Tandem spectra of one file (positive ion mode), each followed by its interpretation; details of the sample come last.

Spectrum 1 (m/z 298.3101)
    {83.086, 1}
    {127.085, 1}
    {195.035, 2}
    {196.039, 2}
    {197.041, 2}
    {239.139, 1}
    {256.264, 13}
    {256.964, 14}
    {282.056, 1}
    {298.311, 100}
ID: Likely formula C19H39NO ([M+H]+, ion C19H40NO+). RT 3.4 min.

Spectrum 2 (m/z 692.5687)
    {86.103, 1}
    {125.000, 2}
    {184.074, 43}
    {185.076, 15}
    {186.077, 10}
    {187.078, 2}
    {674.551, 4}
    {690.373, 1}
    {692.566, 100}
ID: Candidate ion formulas, none certain: C37H79N3O6P+ (68% of fragment height). RT 5.5 min.

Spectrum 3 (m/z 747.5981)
    {86.100, 1}
    {125.002, 1}
    {184.073, 44} (C5H15NO4P+)
    {491.369, 1}
    {689.560, 26} (C38H78N2O6P+ (C3H6O lost))
    {729.594, 5} (C41H82N2O6P+ (H2O lost))
    {745.225, 1}
    {747.599, 100} (precursor)
ID: Tentatively the lipid SM 36:1;O3 (C41H83N2O7P, [M+H]+). A better scan would help confirm this. RT 5.5 min.

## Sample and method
Species: Homo sapiens
Study design: Plasma from obese breast cancer survivors in a clinical weight loss study (low carbohydrate or low fat diet) was profiled by LC-MS, alongside rat plasma and mammary fat pad tissue from a parallel weight loss model.
Method: QTOF positive mode
Material: plasma
Project: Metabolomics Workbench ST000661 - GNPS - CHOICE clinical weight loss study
